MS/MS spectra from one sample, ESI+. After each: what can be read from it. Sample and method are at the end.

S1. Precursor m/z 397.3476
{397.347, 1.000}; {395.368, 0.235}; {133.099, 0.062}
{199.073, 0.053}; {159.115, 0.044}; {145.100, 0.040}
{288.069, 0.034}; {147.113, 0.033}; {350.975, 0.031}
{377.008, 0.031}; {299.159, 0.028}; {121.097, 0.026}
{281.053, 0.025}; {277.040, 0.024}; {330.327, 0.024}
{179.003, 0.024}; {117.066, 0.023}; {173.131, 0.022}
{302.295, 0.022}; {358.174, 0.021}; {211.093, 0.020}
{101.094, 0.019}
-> Ion formula C28H45O+; adduct and structure open. This scan alone may not settle the call. RT 6.9 min.

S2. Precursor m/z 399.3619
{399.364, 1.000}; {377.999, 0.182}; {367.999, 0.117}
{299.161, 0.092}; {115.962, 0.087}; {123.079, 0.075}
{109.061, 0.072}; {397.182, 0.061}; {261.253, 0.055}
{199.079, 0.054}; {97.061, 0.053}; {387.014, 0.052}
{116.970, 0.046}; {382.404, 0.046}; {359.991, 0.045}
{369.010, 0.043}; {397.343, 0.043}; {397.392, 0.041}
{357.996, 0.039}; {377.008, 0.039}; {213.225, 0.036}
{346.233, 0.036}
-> Ion formula probably C28H47O+. This scan alone may not settle the call. RT 7.0 min.

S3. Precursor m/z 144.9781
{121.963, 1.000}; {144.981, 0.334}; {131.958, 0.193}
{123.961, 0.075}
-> Likely inorganic or metal-containing ion. (p = 0.80). RT 7.4 min.

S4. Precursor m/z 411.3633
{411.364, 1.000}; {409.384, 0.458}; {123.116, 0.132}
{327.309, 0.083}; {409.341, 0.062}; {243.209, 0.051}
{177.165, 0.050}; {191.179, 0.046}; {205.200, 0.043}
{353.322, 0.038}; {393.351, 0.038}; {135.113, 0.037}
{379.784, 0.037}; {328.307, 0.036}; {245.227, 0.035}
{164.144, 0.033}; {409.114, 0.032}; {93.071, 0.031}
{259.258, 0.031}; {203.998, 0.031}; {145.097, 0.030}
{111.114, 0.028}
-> Ion formula probably C29H47O+. RT 6.6 min.

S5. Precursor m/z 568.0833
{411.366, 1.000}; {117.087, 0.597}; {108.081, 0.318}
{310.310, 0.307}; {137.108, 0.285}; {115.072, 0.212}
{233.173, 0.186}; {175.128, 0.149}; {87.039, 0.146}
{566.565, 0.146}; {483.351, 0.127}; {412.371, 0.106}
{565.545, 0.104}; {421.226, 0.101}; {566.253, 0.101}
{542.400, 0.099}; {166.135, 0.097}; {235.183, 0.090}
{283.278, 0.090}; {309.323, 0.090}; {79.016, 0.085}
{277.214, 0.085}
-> Low-mass fragments fit 137.108 C8H13N2+, 108.081 C7H10N+. RT 6.7 min.

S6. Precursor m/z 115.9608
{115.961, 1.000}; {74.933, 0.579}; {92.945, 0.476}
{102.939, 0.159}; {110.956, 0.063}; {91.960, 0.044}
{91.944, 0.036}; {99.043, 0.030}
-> Likely inorganic or metal-containing ion. (p = 0.80). RT 7.5 min.

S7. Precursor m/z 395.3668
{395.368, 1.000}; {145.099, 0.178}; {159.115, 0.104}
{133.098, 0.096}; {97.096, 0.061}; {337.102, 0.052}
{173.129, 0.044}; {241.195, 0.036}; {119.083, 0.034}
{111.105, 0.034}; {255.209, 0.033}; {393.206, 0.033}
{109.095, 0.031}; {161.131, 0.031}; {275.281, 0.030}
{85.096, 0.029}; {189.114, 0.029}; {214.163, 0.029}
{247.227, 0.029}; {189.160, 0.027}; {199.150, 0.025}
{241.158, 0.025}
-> Ion formula probably C29H47+. RT 6.5 min.

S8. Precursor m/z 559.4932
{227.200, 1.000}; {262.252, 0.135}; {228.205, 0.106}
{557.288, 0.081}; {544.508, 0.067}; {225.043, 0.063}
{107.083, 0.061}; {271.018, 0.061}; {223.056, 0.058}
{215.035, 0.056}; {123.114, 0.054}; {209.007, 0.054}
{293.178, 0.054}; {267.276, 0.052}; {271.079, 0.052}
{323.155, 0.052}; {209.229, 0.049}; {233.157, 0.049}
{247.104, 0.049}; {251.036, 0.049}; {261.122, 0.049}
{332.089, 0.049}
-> Ion formula probably C33H67O6+. (p = 0.63). RT 7.0 min.
Peaks:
227.200: C14H27O2+

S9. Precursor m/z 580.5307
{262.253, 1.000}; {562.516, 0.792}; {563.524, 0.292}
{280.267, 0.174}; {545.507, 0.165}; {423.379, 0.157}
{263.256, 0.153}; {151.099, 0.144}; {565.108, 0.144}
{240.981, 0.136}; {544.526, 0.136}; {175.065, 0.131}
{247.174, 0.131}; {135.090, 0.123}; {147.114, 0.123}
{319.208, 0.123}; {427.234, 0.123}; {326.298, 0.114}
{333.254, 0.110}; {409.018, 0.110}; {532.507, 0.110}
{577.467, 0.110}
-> Ion formula probably C36H70NO4+. RT 7.1 min.

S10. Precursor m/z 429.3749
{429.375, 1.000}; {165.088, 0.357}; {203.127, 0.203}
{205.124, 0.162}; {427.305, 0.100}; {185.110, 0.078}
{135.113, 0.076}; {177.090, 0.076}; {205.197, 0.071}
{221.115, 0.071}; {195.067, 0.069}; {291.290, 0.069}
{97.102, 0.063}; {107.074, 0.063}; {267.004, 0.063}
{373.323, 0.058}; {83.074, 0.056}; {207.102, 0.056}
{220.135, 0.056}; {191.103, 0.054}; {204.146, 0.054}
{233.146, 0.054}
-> Ion formula C29H49O2+; adduct and structure open. This scan alone may not settle the call. RT 6.5 min.

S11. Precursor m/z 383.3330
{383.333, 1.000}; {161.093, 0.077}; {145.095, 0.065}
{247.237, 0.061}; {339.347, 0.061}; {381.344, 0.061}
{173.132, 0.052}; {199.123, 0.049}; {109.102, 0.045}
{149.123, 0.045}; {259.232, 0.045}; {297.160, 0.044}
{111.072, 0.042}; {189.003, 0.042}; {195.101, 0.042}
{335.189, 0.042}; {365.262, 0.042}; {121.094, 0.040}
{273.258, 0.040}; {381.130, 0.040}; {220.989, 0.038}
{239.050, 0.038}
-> Ion formula probably C27H43O+. This scan alone may not settle the call. RT 6.6 min.

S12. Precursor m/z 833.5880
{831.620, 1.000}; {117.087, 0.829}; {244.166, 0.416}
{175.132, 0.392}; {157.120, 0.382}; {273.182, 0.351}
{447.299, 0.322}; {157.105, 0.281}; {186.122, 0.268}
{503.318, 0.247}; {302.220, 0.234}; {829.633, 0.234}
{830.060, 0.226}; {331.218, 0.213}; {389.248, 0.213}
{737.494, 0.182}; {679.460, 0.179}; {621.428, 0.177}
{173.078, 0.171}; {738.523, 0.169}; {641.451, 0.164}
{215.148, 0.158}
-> Ion formula probably C48H83NO8P+. What was isolated is the M+1 isotope of that ion. (p = 0.55). RT 6.5 min.

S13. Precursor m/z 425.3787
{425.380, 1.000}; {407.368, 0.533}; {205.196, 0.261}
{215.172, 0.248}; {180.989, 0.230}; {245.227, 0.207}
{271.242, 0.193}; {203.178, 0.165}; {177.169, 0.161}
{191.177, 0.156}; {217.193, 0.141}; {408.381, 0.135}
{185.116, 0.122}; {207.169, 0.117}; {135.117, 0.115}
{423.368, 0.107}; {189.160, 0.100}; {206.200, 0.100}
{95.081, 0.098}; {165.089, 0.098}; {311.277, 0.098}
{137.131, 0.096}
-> Ion formula C30H49O+; adduct and structure open. RT 6.5 min.

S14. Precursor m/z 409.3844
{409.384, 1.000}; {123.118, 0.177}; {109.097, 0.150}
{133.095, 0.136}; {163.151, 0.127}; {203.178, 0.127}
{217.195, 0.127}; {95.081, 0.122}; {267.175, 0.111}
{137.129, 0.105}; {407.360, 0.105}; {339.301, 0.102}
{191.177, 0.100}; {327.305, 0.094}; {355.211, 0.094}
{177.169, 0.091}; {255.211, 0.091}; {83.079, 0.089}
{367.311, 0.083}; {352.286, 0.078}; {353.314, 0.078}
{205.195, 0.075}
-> Ion formula probably C30H49+. This scan alone may not settle the call. RT 6.6 min.

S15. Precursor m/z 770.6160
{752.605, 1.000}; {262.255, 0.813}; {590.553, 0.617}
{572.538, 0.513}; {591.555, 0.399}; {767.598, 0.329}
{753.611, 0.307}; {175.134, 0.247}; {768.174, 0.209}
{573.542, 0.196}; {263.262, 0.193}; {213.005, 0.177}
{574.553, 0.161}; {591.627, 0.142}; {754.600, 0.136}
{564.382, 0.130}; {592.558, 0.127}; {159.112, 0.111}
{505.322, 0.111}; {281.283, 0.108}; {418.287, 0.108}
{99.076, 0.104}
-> Likely the lipid HexCer 38:2;O3 (C44H83NO9, [M+H]+). (p = 0.75). RT 7.0 min.
Peaks:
752.605: C44H82NO8+
590.553: C38H72NO3+
574.553: C38H72NO2+
572.538: C38H70NO2+
281.283: C19H37O+

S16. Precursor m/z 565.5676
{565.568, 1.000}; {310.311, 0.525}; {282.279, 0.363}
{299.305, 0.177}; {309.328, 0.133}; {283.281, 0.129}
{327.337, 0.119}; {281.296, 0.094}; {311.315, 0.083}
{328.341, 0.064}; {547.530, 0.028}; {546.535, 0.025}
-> Likely N-[2-(hexadecanoylamino)ethyl]octadecanamide, CCCCCCCCCCCCCCCCCC(=O)NCCNC(=O)CCCCCCCCCCCCCCC or a close isomer (C36H72N2O2, [M+H]+). (p = 0.72). RT 7.4 min.
Peaks:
565.568: C36H73N2O2+ precursor
327.337: C20H43N2O+
310.311: C20H40NO+
309.328: C20H41N2+
299.305: C18H39N2O+
282.279: C18H36NO+
281.296: C18H37N2+
Chance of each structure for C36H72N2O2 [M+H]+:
N-[2-(hexadecanoylamino)ethyl]octadecanamide, CCCCCCCCCCCCCCCCCC(=O)NCCNC(=O)CCCCCCCCCCCCCCC 72%
none of these 28%

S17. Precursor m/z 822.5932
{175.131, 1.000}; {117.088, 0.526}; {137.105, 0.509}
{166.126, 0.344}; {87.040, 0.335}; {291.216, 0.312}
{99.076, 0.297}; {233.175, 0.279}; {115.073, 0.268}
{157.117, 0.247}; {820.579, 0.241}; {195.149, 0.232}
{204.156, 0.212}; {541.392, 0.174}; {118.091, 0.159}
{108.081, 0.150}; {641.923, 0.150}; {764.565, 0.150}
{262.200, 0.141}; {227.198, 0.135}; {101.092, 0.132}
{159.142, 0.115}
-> Low-mass fragments fit 108.081 C7H10N+. RT 6.5 min.

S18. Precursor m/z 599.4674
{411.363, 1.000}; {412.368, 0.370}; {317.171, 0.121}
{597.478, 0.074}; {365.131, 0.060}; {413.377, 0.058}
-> Ion C38H63O5+, likely [M+H]+ of C38H62O5; structure open. (p = 0.72). RT 6.6 min.
Peaks:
413.377: C29H49O+
411.363: C29H47O+
317.171: C19H25O4+
Chance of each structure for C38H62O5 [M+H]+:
CCC(CCC(C)C1CCC2C3C(=O)C=C4CC(OC(=O)CCCCCCCC(=O)O)CCC4(C)C3CCC12C)C(C)C (in silico) 18%
none of these 82%

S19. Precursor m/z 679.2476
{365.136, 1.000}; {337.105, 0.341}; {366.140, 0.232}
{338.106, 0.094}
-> Candidate ion formulas, none certain: C29H43O18+ 0.15. RT 7.3 min.

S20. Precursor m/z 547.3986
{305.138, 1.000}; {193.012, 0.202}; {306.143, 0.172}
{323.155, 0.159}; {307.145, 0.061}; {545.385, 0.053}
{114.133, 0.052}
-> Ion C33H55O6+, likely [M+H]+ of C33H54O6; structure open. Likely class: Benzene and substituted derivatives. (p = 0.93). RT 7.2 min.
Peaks:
305.138: C17H21O5+
193.012: C9H5O5+
Chance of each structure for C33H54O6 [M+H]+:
Tris(2-ethylhexyl)trimellitate, CCCCC(CC)COC(=O)c1ccc(C(=O)OCC(CC)CCCC)c(C(=O)OCC(CC)CCCC)c1 30%
trioctyl benzene-1,2,4-tricarboxylate, CCCCCCCCOC(=O)c1ccc(C(=O)OCCCCCCCC)c(C(=O)OCCCCCCCC)c1 14%
tris(6-methylheptyl) benzene-1,2,4-tricarboxylate, CC(C)CCCCCOC(=O)c1ccc(C(=O)OCCCCCC(C)C)c(C(=O)OCCCCCC(C)C)c1 9%
trioctan-2-yl benzene-1,2,4-tricarboxylate, CCCCCCC(C)OC(=O)c1ccc(C(=O)OC(C)CCCCCC)c(C(=O)OC(C)CCCCCC)c1 4%
none of these 43%

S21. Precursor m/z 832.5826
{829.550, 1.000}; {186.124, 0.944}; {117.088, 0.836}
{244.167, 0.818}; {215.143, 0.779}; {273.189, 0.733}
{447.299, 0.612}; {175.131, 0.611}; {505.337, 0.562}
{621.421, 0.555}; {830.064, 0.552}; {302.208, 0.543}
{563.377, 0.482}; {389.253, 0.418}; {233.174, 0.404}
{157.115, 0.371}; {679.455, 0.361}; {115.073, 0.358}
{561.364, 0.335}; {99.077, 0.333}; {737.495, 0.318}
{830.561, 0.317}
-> Ion formula probably C48H83NO8P+. This scan alone may not settle the call. (p = 0.72). RT 6.6 min.
Peaks:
621.421: C36H62O6P+
302.208: C19H28NO2+
244.167: C16H22NO+
233.174: C12H25O4+
215.143: C15H19O+
175.131: C9H19O3+

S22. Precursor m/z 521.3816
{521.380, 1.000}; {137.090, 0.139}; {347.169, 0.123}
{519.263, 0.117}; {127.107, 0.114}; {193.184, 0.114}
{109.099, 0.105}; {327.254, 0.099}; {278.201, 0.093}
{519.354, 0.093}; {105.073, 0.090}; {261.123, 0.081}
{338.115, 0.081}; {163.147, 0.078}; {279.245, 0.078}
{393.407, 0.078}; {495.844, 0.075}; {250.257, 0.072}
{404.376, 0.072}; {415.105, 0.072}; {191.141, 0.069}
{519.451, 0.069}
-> Ion formula probably C29H54NaO6+. This scan alone may not settle the call. RT 6.7 min.

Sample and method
Sample origin: Homo sapiens
MS platform: maXis
Material: skin
Clinical group: healthy
Dataset: DrugMetabolism
